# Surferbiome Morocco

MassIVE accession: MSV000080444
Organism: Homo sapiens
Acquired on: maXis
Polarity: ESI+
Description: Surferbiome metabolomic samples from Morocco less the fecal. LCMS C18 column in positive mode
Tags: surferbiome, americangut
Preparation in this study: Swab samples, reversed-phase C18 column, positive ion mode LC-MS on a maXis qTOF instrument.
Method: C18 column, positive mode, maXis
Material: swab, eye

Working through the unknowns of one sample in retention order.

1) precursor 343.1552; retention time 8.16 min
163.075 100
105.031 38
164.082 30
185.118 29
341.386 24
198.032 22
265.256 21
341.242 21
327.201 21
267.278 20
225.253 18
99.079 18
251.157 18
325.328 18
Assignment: The ion is C20H23O5+. This scan alone may not settle the call. Much of the strong signal is not assigned to this ion.

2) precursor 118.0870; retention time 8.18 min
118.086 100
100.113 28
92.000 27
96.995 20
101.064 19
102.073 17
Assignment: Tentative composition C5H12NO2+.

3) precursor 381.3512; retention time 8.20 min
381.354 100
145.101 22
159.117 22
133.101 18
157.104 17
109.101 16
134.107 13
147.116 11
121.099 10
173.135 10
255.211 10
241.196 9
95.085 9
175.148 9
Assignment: Tentative composition C28H45+.

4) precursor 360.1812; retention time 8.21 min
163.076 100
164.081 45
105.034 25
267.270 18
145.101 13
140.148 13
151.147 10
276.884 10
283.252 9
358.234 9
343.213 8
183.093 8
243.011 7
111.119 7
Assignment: The ion is C20H26NO5+. This scan alone may not settle the call.
Annotated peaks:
105.034: C7H5O+
111.119: C8H15+
163.076: C10H11O2+ (loss of C10H15NO3)

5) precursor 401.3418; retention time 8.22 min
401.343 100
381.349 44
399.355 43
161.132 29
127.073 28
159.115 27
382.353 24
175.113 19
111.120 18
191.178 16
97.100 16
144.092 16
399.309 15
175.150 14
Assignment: Tentative composition C27H45O2+. This scan alone may not settle the call.

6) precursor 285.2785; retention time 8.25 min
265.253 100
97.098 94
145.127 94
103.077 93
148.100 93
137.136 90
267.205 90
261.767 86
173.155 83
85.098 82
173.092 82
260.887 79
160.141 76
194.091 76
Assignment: Tentative composition C18H37O2+. This scan alone may not settle the call. Much of the strong signal is not assigned to this ion.

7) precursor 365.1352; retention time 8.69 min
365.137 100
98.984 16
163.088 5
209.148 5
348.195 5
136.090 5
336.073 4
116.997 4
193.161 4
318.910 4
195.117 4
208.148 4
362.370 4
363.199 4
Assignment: The ion is C20H22NaO5+. Another ion of the same compound would help confirm this.

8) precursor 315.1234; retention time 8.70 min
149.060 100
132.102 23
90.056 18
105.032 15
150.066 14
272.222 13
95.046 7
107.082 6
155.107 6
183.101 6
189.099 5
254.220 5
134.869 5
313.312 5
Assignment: [M+H]+ of C18H18O5; a weak lead is Diethylene glycol dibenzoate, O=C(OCCOCCOC(=O)c1ccccc1)c1ccccc1 or something close to it.
Structure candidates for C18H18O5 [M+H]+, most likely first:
0.43 Diethylene glycol dibenzoate, O=C(OCCOCCOC(=O)c1ccccc1)c1ccccc1
0.57 not listed
Annotated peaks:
149.060: C9H9O2+ (loss of C9H10O3)

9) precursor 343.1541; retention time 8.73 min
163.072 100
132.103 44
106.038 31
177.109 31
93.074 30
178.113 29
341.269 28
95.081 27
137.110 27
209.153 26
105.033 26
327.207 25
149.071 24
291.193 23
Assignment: Tentative composition C20H23O5+. This scan alone may not settle the call. Much of the strong signal is not assigned to this ion.

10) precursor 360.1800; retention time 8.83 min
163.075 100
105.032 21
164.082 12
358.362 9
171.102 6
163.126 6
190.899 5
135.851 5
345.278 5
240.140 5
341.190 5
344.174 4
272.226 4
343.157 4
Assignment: Tentative composition C20H26NO5+. This scan alone may not settle the call.
Annotated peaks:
163.075: C10H11O2+ (loss of C10H15NO3)
171.102: C9H15O3+ (loss of C11H11NO2)
240.140: C16H18NO+ (loss of C4H8O4)
343.157: C20H23O5+ (loss of NH3)

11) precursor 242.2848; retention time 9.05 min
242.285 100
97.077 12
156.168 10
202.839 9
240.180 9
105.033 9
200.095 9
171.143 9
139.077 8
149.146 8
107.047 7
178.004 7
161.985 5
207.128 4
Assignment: Tentative composition C16H36N+. This scan alone may not settle the call.

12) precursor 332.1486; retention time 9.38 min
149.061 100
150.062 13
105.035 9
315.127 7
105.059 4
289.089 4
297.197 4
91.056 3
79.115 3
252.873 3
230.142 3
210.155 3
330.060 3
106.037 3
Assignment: [M+NH4]+ of C18H18O5, probably Diethylene glycol dibenzoate, O=C(OCCOCCOC(=O)c1ccccc1)c1ccccc1. This scan alone may not settle the call.
Structure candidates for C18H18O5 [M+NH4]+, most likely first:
0.70 Diethylene glycol dibenzoate, O=C(OCCOCCOC(=O)c1ccccc1)c1ccccc1
0.30 not listed
Annotated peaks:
105.035: C7H5O+ benzoyl
149.061: C9H9O2+ (loss of C9H13NO3)
315.127: C18H19O5+ (loss of NH3)

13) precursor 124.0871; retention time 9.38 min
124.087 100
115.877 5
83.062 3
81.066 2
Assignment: The ion is C6H10N3+. This scan alone may not settle the call.

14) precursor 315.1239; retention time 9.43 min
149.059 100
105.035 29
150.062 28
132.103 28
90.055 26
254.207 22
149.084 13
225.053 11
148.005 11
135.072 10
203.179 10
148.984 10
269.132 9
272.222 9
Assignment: [M+H]+ of C18H18O5; a weak lead is Diethylene glycol dibenzoate, O=C(OCCOCCOC(=O)c1ccccc1)c1ccccc1 or something close to it.

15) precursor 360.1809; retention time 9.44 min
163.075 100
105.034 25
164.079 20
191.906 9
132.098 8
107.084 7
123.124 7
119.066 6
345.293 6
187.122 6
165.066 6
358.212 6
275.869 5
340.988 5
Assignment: Tentative composition C20H26NO5+.
Annotated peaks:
105.034: C7H5O+
163.075: C10H11O2+ (loss of C10H15NO3)

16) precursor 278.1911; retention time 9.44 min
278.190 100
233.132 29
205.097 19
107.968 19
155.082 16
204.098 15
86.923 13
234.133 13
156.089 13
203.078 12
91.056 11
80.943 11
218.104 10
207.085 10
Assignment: Tentative composition C20H24N+.

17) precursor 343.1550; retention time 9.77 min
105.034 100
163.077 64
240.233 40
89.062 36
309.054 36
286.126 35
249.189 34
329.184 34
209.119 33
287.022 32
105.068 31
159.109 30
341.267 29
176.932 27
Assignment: The ion is C20H23O5+. This scan alone may not settle the call. Much of the strong signal is not assigned to this ion.

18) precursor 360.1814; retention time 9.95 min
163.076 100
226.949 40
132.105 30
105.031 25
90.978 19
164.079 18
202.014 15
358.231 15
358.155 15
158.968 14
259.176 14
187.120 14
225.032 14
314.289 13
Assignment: Tentative composition C20H26NO5+. This scan alone may not settle the call. Much of the strong signal is not assigned to this ion.

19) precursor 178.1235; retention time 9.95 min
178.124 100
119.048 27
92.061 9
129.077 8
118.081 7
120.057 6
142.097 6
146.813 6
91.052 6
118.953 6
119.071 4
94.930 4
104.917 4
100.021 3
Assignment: The ion is C11H16NO+. This scan alone may not settle the call.

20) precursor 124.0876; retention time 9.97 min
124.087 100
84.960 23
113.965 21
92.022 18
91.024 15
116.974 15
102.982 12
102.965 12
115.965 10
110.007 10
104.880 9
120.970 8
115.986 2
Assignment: Tentative composition C6H10N3+. This spectrum alone may not be enough to confirm it.

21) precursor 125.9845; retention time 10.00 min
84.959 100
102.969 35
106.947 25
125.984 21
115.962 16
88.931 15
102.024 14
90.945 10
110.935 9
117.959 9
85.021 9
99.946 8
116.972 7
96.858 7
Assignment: Likely inorganic or metal-containing ion.
